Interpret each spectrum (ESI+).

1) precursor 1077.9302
> (184.0734 197)
> (769.6580 13)
> (793.6497 5)
> (795.6725 30) <C47H92N2O5P+>
> (797.6882 7)
> (1022.8152 21)
> (1051.7548 5)
> (1051.9105 501) <C63H124N2O7P+ (loss of C2H2)>
> (1052.9073 6)
> (1059.9420 5)
> (1077.9280 999) <precursor>
What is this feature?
Tentatively the lipid SM 60:4;O3 (C65H125N2O7P, [M+H]+). (p = 0.51). Elutes at 10.2 min.

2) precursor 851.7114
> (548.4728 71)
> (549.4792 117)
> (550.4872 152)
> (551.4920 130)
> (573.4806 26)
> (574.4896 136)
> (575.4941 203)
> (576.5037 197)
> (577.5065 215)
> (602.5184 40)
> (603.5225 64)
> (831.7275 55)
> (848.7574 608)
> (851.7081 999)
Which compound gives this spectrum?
Best ion formula, uncertain: C53H96NaO6+. This scan alone may not settle the call. Much of the strong signal is not assigned to this ion. Elutes at 10.2 min.

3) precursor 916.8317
> (88.1133 105)
> (287.2375 35)
> (313.2718 65)
> (337.2733 53) <C21H37O3+>
> (549.4855 321) <C35H65O4+>
> (575.5018 999) <C37H67O4+>
> (577.5193 79) <C37H69O4+>
> (597.4883 91)
> (599.5023 184)
> (623.5024 310)
> (625.5167 118)
> (879.7425 118)
> (896.7638 358)
> (916.8360 732) <precursor>
Best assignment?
Ion C58H110NO6+, likely [M+NH4]+ of C58H106O6; structure open. (p = 0.82). Elutes at 10.3 min.

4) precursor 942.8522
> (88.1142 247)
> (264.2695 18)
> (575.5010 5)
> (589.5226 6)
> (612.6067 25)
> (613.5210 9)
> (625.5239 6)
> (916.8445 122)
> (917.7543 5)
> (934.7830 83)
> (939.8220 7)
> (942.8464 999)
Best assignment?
Best ion formula, uncertain: C60H112NO6+. This scan alone may not settle the call. Elutes at 10.3 min.

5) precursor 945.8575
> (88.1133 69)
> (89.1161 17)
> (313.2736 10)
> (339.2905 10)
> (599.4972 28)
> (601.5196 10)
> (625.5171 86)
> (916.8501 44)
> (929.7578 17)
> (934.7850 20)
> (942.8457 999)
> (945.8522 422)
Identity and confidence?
Ion formula C59H113N2O6+; adduct and structure open. This ion alone may not settle the call. Much of the strong signal is not assigned to this ion. Elutes at 10.3 min.

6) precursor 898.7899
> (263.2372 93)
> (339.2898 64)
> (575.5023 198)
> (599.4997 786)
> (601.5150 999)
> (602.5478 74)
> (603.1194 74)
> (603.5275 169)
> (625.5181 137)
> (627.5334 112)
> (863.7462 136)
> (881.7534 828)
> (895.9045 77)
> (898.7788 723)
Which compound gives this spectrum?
Ion formula C57H104NO6+; adduct and structure open. Elutes at 10.3 min.

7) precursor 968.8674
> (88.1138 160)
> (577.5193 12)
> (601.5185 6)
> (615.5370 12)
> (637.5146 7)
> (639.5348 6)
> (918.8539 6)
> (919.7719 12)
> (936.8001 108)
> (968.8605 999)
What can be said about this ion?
Best ion formula, uncertain: C62H114NO6+. Elutes at 10.4 min.

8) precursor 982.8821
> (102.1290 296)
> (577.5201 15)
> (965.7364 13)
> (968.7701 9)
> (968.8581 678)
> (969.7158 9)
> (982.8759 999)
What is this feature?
Best ion formula, uncertain: C63H116NO6+. This scan alone may not settle the call. Elutes at 10.4 min.

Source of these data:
Organism: Mus musculus
Material: plasma
Time: 10 months
Treatment: maternal Western high-fat diet, no BPA
Data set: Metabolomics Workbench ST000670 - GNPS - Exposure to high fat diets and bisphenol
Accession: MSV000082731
